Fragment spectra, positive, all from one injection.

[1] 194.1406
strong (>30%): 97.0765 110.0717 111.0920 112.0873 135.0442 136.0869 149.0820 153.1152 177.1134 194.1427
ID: Precursor loses NH3 to 177.1134, C2H7N to 149.0820. Formula candidates: C9H16N5+ (89% of fragment height). Under C9H16N5+: fragments: 149.0820 C7H9N4+, 136.0869 C7H10N3+, 112.0873 C5H10N3+, 111.0920 C6H11N2+, 110.0717 C5H8N3+, 97.0765 C5H9N2+. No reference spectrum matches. RT = 7.0 min

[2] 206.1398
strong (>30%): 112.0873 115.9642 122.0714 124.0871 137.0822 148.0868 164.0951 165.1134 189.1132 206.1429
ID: Precursor loses NH3 to 189.1132. By mass alone: 148.0868 C8H10N3+. Formula: undetermined. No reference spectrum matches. RT = 7.2 min

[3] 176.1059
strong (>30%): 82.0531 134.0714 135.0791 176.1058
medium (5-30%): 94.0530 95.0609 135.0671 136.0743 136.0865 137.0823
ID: Ion formula probably C11H14NO+. This scan alone may not settle the call. RT = 7.1 min

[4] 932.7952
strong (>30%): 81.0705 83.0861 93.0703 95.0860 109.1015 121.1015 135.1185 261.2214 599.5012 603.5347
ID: Ion formula probably C57H106NO8+. RT = 7.2 min.
Fragment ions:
- 81.0705: C6H9+
- 83.0861: C6H11+
- 93.0703: C7H9+
- 95.0860: C7H11+
- 109.1015: C8H13+
- 261.2214: C18H29O+
- 599.5012: C39H67O4+
- 603.5347: C39H71O4+

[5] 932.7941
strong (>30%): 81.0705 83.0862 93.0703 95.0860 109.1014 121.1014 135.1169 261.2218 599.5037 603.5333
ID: Ion formula probably C57H106NO8+. RT = 7.1 min.
Fragment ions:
- 81.0705: C6H9+
- 83.0862: C6H11+
- 93.0703: C7H9+
- 95.0860: C7H11+
- 109.1014: C8H13+
- 135.1169: C10H15+
- 261.2218: C18H29O+
- 599.5037: C39H67O4+
- 603.5333: C39H71O4+

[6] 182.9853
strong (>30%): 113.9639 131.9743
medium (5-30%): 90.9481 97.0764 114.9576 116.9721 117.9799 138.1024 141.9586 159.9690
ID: Reads as inorganic or metal-containing ion. RT = 7.2 min

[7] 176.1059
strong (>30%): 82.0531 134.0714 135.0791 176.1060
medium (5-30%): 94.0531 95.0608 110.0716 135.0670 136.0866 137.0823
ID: Ion formula probably C11H14NO+. This scan alone may not settle the call. RT = 7.2 min

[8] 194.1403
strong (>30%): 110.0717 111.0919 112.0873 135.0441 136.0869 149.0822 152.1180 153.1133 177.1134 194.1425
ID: Precursor loses NH3 to 177.1134, C2H7N to 149.0822. By mass alone: 153.1133 C7H13N4+, 152.1180 C8H14N3+, 136.0869 C7H10N3+, 111.0919 C6H11N2+. Formula: undetermined. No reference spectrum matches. RT = 7.2 min

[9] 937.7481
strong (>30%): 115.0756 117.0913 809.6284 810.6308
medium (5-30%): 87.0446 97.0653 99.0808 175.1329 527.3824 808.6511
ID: Ion formula probably C57H102NaO8+. RT = 7.1 min.
Fragment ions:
- 87.0446: C4H7O2+
- 97.0653: C6H9O+
- 99.0808: C6H11O+
- 115.0756: C6H11O2+
- 117.0913: C6H13O2+
- 175.1329: C9H19O3+
- 809.6284: C49H86NaO7+
- 810.6308: C49H87NaO7+•

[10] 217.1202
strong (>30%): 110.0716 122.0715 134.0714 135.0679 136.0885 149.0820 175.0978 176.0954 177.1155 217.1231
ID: By mass alone: 134.0714 C7H8N3+. Formula: undetermined. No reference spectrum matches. RT = 7.1 min

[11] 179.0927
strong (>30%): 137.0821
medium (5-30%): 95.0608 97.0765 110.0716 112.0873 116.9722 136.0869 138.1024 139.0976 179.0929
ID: C8H11N4O+; most likely C8H10N4O as [M+H]+. No structure assigned. RT = 7.1 min.
Fragment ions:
- 95.0608: C5H7N2+
- 97.0765: C5H9N2+
- 110.0716: C5H8N3+
- 112.0873: C5H10N3+
- 136.0869: C7H10N3+
- 137.0821: C6H9N4+
- 179.0929: C8H11N4O+ (precursor)

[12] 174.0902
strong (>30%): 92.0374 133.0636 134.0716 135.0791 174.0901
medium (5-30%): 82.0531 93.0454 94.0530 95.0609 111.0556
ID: Formula: undetermined. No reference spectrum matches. RT = 7.1 min

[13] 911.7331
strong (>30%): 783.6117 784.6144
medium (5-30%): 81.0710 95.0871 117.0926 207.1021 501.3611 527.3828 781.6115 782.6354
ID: Ion formula probably C55H100NaO8+. RT = 7.1 min.
Fragment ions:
- 207.1021: C12H15O3+
- 783.6117: C47H84NaO7+

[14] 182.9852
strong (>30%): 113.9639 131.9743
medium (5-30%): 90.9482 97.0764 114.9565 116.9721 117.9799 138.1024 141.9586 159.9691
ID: Reads as inorganic or metal-containing ion. RT = 7.1 min

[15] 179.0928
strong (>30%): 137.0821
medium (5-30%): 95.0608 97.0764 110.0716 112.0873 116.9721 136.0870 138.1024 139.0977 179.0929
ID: C8H11N4O+; most likely C8H10N4O as [M+H]+. No structure assigned. RT = 7.2 min.
Fragment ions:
- 95.0608: C5H7N2+
- 97.0764: C5H9N2+
- 110.0716: C5H8N3+
- 112.0873: C5H10N3+
- 136.0870: C7H10N3+
- 137.0821: C6H9N4+
- 179.0929: C8H11N4O+ (precursor)

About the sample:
Listed for the study as a whole: Homo sapiens, environmental samples
Instrument: Orbitrap (Q-Exactive)
Study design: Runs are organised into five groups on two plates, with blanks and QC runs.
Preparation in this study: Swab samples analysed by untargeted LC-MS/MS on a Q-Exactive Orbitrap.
Sample: material: swab
Accession: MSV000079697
